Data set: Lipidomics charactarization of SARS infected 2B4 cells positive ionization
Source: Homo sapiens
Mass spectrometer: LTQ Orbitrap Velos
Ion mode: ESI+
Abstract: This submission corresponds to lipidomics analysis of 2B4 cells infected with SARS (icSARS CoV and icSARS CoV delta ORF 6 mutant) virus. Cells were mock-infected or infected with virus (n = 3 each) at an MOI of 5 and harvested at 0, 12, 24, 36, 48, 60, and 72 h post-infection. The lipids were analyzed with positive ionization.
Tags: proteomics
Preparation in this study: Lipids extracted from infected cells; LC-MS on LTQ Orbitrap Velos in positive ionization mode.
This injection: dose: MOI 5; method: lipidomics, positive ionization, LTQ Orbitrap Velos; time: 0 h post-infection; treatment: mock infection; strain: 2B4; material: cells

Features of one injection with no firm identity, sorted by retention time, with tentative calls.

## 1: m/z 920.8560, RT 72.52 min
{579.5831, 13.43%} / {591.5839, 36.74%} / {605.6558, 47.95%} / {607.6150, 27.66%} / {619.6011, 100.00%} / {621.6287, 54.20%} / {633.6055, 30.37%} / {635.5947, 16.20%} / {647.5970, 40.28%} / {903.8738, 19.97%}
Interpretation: The ion is C58H114NO6+.

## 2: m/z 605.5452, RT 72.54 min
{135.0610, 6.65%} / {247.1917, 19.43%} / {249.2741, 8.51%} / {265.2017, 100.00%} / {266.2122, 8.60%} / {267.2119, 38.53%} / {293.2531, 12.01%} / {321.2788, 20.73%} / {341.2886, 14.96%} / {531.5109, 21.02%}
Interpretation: The ion is C39H73O4+. A better scan would help confirm this.

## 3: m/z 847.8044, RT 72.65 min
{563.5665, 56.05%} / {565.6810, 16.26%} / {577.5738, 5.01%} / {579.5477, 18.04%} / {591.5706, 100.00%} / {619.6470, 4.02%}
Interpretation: Tentative composition C55H107O5+.

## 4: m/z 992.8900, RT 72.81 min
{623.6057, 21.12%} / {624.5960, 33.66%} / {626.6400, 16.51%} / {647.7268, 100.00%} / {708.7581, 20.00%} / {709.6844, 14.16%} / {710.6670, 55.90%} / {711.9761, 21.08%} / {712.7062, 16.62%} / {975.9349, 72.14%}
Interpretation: Tentative composition C65H118NO5+. A better scan would help confirm this.

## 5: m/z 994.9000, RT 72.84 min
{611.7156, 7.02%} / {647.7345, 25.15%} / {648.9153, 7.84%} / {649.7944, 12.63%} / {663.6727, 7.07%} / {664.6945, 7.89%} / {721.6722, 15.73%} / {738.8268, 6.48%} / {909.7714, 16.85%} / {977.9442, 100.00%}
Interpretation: Tentative composition C65H118NO5+. The selected precursor is its M+2 isotope peak.

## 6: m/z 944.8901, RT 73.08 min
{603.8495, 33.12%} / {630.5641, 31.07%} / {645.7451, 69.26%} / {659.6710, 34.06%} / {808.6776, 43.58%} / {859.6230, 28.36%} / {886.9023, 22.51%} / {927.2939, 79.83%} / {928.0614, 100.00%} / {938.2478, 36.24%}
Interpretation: Tentative composition C61H118NO5+. A better scan would help confirm this.

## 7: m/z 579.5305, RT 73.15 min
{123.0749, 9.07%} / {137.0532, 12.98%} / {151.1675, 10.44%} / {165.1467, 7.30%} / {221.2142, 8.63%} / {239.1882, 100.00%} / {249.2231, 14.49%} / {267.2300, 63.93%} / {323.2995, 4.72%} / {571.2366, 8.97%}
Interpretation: Tentative composition C37H71O4+. A better scan would help confirm this.

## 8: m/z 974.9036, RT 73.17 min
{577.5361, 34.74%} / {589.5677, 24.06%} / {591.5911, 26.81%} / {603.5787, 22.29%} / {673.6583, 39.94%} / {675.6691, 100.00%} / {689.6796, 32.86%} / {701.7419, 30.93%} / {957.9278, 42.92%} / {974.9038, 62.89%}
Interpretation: Tentative composition C62H120NO6+.

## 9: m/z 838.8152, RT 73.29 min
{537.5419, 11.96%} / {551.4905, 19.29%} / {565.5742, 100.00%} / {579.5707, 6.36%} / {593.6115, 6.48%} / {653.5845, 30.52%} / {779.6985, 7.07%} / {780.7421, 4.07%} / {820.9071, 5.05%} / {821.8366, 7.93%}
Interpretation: Tentative composition C53H108NO5+.

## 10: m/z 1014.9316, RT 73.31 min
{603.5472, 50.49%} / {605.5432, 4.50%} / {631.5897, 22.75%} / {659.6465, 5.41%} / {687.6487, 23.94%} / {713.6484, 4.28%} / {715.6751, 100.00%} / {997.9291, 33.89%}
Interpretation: Tentative composition C65H124NO6+. A better scan would help confirm this.
Fragment ions: 687.6487 C45H85NO3+•; 715.6751 C44H91O6+; 997.9291 C65H123NO5+•

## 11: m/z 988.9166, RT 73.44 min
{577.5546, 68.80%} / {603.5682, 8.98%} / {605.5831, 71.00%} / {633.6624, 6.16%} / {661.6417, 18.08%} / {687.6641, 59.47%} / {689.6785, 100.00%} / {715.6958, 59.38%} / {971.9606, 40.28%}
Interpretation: Tentative composition C63H122NO6+. A better scan would help confirm this.

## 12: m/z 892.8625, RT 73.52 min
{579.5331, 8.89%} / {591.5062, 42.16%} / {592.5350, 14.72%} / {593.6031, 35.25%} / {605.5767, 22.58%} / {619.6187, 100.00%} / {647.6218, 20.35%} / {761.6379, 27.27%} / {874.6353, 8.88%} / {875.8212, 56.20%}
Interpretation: Tentative composition C57H114NO5+.

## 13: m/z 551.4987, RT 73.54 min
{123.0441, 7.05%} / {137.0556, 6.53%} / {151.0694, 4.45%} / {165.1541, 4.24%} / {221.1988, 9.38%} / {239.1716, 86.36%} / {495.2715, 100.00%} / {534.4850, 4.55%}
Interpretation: The ion is C35H67O4+. A better scan would help confirm this.

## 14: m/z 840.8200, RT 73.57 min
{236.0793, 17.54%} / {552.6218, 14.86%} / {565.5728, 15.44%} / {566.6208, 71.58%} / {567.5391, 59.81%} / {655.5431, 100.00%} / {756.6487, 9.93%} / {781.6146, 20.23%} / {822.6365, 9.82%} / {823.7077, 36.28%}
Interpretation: Tentative composition C53H108NO5+. The selected precursor is its M+2 isotope peak.

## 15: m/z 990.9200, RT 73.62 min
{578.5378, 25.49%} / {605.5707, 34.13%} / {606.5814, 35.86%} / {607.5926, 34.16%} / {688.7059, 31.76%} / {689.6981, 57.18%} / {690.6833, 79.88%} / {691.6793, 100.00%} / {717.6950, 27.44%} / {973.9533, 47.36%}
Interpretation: Tentative composition C63H122NO6+. The selected precursor is its M+2 isotope peak.

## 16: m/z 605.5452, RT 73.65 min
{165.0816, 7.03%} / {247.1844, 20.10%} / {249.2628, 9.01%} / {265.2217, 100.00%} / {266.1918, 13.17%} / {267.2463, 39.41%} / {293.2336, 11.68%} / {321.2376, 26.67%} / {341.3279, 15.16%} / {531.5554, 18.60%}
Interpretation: The ion is C39H73O4+. A better scan would help confirm this.

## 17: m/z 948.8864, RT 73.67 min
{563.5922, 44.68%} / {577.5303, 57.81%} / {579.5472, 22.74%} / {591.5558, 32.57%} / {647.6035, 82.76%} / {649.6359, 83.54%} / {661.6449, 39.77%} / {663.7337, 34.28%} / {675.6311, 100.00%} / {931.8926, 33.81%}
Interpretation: Tentative composition C60H118NO6+.

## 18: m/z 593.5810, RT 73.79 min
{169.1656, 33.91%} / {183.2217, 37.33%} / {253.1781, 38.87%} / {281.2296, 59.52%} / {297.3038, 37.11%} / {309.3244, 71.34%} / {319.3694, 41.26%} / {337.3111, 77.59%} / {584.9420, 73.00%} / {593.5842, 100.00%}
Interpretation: Tentative composition C39H77O3+. A better scan would help confirm this. Some main peaks are unassigned, so the spectrum may be mixed.

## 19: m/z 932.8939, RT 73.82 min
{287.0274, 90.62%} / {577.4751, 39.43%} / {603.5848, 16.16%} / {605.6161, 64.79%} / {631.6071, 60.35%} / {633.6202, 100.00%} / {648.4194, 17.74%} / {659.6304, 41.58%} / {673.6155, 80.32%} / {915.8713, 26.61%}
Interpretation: Tentative composition C60H118NO5+.

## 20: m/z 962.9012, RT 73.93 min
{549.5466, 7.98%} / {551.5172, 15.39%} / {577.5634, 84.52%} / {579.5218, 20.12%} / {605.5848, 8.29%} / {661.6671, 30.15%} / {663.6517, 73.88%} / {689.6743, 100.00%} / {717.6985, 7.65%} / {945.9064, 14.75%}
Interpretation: Tentative composition C61H120NO6+. A better scan would help confirm this.

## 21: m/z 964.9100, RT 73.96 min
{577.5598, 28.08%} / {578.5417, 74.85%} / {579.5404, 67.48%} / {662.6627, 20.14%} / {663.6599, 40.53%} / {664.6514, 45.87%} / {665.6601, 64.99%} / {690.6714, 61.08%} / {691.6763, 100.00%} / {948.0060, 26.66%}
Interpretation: Tentative composition C61H120NO6+. The selected precursor is its M+2 isotope peak.

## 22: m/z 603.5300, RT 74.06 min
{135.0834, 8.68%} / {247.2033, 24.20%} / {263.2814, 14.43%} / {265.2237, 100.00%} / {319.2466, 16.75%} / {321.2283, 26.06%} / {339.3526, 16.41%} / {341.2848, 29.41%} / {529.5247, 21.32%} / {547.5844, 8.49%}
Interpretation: Tentative composition C39H71O4+. Some main peaks are unassigned, so the spectrum may be mixed.

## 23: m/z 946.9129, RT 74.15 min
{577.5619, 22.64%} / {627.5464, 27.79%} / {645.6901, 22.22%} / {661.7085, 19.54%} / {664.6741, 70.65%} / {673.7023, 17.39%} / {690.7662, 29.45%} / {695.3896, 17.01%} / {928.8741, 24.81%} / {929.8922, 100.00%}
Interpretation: Tentative composition C61H120NO5+. A better scan would help confirm this.

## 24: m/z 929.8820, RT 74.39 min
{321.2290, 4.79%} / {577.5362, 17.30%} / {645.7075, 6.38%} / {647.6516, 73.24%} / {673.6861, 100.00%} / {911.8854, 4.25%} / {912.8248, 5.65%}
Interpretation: Tentative composition C61H117O5+. A better scan would help confirm this.

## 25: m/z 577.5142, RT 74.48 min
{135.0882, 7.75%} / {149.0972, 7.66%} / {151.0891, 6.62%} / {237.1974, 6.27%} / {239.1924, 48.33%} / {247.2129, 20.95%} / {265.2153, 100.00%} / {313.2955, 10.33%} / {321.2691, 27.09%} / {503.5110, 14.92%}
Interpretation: Tentative composition C37H69O4+.

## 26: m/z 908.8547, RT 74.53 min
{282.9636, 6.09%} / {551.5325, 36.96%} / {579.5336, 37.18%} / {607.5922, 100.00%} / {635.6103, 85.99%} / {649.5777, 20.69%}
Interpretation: The ion is C57H114NO6+. A better scan would help confirm this.

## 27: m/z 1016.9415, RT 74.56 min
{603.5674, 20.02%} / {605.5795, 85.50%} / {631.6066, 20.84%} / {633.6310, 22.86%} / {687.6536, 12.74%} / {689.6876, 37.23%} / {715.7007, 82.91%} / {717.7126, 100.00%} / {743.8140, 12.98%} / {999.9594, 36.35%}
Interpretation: Tentative composition C65H124NO6+. The selected precursor is its M+2 isotope peak.

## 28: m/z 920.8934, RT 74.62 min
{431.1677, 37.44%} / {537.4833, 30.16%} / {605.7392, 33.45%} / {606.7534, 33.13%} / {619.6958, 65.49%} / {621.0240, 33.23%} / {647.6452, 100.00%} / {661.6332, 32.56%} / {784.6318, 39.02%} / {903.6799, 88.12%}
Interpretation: Tentative composition C59H118NO5+. A better scan would help confirm this.

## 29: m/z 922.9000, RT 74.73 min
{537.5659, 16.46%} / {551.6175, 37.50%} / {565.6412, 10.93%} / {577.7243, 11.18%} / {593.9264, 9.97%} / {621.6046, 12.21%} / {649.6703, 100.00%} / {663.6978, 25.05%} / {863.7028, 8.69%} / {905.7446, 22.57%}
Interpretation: Tentative composition C59H118NO5+. The selected precursor is its M+2 isotope peak.

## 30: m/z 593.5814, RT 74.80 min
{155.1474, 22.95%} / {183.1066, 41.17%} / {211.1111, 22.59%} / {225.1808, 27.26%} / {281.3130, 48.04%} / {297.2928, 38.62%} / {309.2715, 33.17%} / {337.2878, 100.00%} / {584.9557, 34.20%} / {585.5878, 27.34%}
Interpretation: Tentative composition C39H77O3+. A better scan would help confirm this. Some main peaks are unassigned, so the spectrum may be mixed.

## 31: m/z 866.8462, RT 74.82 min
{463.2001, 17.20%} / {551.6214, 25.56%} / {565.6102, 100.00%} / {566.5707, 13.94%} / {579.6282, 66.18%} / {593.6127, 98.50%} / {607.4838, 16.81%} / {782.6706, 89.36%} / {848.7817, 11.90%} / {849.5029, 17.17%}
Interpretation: Tentative composition C55H112NO5+. A better scan would help confirm this.

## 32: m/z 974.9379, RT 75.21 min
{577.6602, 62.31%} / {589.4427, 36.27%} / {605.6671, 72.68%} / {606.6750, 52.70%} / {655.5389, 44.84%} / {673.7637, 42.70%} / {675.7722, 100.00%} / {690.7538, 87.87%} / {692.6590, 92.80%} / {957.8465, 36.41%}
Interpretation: Tentative composition C63H124NO5+. A better scan would help confirm this.

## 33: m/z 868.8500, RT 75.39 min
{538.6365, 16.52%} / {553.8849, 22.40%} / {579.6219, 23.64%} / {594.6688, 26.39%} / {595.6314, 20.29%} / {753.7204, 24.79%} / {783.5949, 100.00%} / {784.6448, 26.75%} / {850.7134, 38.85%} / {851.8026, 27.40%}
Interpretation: Tentative composition C55H112NO5+. The selected precursor is its M+2 isotope peak.

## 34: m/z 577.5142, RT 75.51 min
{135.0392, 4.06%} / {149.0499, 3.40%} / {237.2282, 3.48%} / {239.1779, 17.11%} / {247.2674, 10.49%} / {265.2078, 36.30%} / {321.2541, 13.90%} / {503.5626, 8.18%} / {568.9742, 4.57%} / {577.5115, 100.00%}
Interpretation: The ion is C37H69O4+. A better scan would help confirm this.
